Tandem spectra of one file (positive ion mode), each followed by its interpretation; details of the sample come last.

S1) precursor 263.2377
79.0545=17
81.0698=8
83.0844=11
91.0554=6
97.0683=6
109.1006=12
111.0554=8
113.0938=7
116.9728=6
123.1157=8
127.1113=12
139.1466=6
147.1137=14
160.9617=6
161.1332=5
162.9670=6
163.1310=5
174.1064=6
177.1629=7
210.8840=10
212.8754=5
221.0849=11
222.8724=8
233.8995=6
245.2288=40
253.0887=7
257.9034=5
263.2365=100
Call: Ion formula probably C18H31O+. May be an in-source fragment. tR 10.0 min.

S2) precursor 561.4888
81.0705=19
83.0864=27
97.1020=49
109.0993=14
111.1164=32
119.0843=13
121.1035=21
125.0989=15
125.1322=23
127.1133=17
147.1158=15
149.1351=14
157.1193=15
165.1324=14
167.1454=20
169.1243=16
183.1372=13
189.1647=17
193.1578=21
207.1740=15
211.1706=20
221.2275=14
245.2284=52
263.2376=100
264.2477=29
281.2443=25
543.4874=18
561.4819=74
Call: No formula scored well. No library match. tR 10.0 min.

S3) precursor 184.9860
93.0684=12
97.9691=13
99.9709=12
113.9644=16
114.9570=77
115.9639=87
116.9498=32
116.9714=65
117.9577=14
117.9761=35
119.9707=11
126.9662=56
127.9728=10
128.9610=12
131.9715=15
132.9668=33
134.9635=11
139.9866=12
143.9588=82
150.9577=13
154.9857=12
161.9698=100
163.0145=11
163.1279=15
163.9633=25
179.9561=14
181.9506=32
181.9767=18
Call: Reads as inorganic or metal-containing ion. tR 10.1 min.

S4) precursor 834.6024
86.1012=6
104.1041=4
113.0013=3
125.0005=19 C2H6O4P+
151.1503=4
181.0175=4
184.0755=100 C12H10NO+
185.0761=15
208.1995=4
239.2354=6
276.9258=3
278.0442=3
335.7807=3
341.9333=4
365.9279=4
409.8013=4
430.7431=3
433.9923=3
563.8550=4
575.5048=5 C37H67O4+
601.6105=3
774.5492=3
807.9923=7
818.5256=4
830.5883=7
832.5066=4
832.5544=5
834.5919=20 C48H85NO8P+ precursor
Call: Likely the lipid PC 40:6 (C48H84NO8P, [M+H]+). tR 10.1 min.

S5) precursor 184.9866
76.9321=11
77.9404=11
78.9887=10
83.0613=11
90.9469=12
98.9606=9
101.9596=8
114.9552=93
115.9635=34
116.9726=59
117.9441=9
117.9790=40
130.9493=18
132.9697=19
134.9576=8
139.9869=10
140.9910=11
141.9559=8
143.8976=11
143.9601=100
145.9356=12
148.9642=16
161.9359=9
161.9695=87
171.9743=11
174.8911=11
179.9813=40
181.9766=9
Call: Reads as inorganic or metal-containing ion. tR 10.2 min.

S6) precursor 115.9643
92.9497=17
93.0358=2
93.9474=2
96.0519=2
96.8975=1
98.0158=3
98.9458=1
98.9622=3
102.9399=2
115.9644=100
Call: Reads as inorganic or metal-containing ion. A better scan would help confirm this. tR 10.2 min.

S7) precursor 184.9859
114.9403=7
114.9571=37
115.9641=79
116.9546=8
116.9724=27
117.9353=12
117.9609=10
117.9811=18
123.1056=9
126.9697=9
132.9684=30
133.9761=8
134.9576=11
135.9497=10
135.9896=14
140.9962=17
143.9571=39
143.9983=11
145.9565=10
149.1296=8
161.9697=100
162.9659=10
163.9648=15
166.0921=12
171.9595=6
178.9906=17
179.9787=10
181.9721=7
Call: Reads as inorganic or metal-containing ion. tR 10.2 min.

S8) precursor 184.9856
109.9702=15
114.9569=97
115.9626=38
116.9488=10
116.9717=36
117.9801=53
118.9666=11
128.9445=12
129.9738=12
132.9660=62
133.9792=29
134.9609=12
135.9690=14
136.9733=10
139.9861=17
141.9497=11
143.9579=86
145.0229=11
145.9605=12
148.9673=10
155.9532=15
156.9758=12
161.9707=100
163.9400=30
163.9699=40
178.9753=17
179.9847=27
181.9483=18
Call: Reads as inorganic or metal-containing ion. tR 10.2 min.

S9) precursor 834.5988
121.0995=2
125.0012=9
142.9918=3
146.9863=3
151.0074=4
184.0733=100 C5H15NO4P+
185.0771=7
186.0793=2
203.0135=3
319.8821=3
493.2030=3
497.2323=3
502.4456=3
575.5156=4
576.5176=5
633.6888=2
636.3764=2
652.5266=2
786.6156=2
797.5912=3
802.4775=3
803.5413=3
807.9935=6
820.4897=3
820.5342=6
821.5798=2
830.5670=2
834.6013=19 C48H85NO8P+ precursor
Call: C48H85NO8P+; most likely C48H84NO8P as [M+H]+. No structure assigned. Likely class: Glycerophospholipids. tR 10.2 min.

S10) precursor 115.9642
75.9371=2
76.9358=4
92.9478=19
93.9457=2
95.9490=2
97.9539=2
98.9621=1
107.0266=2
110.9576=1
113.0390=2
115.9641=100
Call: Reads as inorganic or metal-containing ion. tR 10.2 min.

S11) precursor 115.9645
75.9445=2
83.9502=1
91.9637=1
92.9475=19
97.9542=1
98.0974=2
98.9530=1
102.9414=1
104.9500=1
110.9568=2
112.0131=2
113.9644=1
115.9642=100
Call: Reads as inorganic or metal-containing ion. tR 10.2 min.

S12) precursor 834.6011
86.0979=4
104.1073=3
125.0008=7
129.0681=6
146.9818=2
166.0660=3
184.0734=100 C5H15NO4P+
207.8839=3
335.7062=4
338.1923=2
426.1088=2
540.7751=2
575.5037=6 C37H67O4+
576.5049=4
626.9855=3
627.2869=2
629.5477=4 C41H73O4+
768.4891=3
802.5422=3
813.5346=3
817.5060=4
820.5519=9
821.8262=3
830.5406=3
830.5811=3
832.4776=3
832.6003=8
834.6097=17 C48H85NO8P+ precursor
Call: C48H85NO8P+; most likely C48H84NO8P as [M+H]+. No structure assigned. Likely class: Glycerophospholipids. tR 10.2 min.

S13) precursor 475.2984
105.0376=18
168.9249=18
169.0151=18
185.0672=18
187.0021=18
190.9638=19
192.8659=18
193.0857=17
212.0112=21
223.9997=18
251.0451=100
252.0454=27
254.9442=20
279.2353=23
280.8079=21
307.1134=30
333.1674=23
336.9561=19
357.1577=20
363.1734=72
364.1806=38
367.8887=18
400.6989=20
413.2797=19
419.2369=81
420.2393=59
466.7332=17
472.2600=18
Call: Ion formula probably C28H44O4P+. Much of the strong signal is not assigned to this ion. tR 10.2 min.

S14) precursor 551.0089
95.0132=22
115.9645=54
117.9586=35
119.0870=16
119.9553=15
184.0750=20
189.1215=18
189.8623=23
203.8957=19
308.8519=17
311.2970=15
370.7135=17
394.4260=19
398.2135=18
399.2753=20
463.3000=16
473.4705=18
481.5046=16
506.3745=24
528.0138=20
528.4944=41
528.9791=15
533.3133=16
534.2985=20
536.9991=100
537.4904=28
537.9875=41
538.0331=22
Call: No formula scored well. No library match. tR 10.3 min.

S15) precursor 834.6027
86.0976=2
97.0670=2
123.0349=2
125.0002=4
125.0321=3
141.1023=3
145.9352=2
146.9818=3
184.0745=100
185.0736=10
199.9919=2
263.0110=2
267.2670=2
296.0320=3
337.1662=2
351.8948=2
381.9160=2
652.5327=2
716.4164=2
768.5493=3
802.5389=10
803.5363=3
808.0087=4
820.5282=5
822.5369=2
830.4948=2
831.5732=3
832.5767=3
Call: The ion is C46H86NNaO8P+. This ion alone may not settle the call. tR 10.3 min.

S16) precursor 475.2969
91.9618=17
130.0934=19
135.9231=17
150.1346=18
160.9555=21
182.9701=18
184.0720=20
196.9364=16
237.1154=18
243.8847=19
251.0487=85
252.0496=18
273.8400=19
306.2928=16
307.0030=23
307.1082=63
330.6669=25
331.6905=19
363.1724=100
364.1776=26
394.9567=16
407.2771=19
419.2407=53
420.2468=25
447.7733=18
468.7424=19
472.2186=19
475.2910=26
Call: Ion formula probably C28H44O4P+. Much of the strong signal is not assigned to this ion. tR 10.3 min.

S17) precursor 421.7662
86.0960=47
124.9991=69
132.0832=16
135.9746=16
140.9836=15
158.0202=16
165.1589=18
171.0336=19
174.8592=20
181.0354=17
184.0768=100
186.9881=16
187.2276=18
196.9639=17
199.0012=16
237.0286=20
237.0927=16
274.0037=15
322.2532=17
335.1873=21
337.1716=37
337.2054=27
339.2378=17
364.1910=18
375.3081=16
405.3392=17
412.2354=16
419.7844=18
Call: No formula scored well. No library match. tR 10.3 min.

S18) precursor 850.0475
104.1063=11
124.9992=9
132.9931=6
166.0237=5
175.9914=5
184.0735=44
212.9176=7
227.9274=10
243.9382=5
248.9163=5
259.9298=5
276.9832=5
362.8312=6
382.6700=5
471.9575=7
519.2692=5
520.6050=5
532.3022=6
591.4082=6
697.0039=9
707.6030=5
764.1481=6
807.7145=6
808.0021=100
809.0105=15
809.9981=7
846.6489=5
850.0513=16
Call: Mass differences fit C3H6 to 808.0021. No formula scored well. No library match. tR 10.4 min.

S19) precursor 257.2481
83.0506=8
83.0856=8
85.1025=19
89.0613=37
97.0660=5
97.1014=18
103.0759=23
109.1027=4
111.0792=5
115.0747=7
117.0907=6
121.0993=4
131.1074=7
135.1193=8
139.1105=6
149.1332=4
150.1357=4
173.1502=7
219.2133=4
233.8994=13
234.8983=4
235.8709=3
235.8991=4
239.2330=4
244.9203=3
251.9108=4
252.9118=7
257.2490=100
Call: The ion is C16H33O2+. tR 10.5 min.

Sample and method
Source: Homo sapiens
Mass spectrometer: maXis 4G
Study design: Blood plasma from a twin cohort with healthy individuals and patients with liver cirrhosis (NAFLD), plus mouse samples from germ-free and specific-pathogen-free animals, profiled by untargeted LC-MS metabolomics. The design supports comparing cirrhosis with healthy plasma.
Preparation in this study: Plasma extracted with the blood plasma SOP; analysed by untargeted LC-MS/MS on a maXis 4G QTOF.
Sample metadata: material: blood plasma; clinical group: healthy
Dataset: Nobel twin study blood plasma
